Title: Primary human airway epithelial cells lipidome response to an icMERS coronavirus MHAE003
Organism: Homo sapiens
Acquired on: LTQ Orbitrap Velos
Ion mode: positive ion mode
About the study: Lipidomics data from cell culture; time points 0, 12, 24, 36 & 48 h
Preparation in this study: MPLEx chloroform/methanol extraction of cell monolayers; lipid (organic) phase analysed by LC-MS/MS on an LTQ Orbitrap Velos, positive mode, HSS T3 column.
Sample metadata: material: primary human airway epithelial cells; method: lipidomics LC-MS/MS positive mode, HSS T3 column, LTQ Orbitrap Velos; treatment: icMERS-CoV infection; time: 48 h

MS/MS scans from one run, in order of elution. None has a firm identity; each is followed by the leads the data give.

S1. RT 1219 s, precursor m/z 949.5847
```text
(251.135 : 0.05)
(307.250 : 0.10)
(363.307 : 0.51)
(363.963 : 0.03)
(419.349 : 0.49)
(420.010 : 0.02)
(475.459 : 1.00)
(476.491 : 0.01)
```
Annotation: Tentative composition C56H87O8P2+. This scan alone may not settle the call.

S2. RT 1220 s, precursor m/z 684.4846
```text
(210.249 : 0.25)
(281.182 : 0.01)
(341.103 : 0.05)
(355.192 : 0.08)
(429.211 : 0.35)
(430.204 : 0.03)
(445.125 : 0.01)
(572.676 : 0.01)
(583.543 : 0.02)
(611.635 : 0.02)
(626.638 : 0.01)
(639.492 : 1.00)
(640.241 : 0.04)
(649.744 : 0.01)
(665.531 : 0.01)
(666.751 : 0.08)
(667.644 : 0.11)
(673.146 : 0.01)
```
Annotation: Reads as siloxane background ion. This scan alone may not settle the call.

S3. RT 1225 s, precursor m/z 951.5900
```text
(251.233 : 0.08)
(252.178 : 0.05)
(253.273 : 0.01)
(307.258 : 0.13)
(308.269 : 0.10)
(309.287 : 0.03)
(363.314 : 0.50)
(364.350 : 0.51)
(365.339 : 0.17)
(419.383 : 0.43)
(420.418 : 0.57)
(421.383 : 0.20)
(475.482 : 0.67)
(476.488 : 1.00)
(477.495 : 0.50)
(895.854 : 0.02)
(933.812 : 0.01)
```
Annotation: Tentative composition C56H87O8P2+. What was isolated is the M+2 isotope of that ion.

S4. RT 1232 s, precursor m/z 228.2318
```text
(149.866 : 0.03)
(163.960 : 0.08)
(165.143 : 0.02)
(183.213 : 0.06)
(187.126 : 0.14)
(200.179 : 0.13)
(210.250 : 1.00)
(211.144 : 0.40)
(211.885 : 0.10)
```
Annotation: Tentative composition C14H30NO+. Some main peaks are unassigned, so the spectrum may be mixed.

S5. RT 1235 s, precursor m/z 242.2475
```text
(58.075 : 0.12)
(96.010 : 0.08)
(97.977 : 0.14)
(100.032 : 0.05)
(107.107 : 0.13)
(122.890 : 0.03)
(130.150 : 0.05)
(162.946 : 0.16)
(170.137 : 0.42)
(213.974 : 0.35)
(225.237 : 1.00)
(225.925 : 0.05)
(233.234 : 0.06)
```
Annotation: Tentative composition C15H32NO+. This scan alone may not settle the call. Some main peaks are unassigned, so the spectrum may be mixed.

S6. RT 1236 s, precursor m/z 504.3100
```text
(93.070 : 0.13) <C7H9+>
(95.086 : 0.15) <C7H11+>
(107.085 : 0.13) <C8H11+>
(120.966 : 0.37)
(121.101 : 0.16) <C9H13+>
(125.000 : 0.30) <C2H6O4P+>
(135.117 : 0.13) <C10H15+>
(140.143 : 0.76) <C9H18N+>
(141.146 : 0.31)
(163.015 : 0.44) <C5H8O4P+>
(164.008 : 0.32)
(181.026 : 0.16) <C5H10O5P+>
(184.073 : 0.15) <C5H15NO4P+>
(205.195 : 0.15) <C15H25+>
(271.242 : 0.21) <C20H31+>
(340.293 : 0.50)
(349.290 : 0.16)
(363.290 : 0.70) <C23H39O3+>
(364.279 : 0.15)
(390.294 : 0.16)
(445.271 : 1.00) <C23H42O6P+ (loss of C2H5NO)>
(460.251 : 0.17)
```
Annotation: Tentative composition C25H47NO7P+. May be an in-source fragment.

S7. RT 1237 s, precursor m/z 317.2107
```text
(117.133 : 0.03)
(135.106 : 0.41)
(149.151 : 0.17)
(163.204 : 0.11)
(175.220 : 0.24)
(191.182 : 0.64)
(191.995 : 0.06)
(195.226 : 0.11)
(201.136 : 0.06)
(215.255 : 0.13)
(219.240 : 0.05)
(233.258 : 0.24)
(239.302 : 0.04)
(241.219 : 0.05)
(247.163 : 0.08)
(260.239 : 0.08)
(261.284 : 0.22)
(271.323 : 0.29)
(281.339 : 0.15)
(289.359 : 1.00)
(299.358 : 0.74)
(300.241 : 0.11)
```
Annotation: Composition C20H29O3+; not identified further. This scan alone may not settle the call. Some main peaks are unassigned, so the spectrum may be mixed.

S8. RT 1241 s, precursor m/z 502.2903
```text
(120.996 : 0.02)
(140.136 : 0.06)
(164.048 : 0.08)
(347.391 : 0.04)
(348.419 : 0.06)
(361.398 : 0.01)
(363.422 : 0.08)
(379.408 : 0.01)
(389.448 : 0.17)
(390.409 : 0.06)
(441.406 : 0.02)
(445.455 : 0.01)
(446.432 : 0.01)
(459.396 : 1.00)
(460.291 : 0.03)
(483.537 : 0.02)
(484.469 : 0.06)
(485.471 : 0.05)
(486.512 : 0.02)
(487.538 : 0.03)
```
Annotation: Composition C23H46NNaO7P+; not identified further. This scan alone may not settle the call. Some main peaks are unassigned, so the spectrum may be mixed.
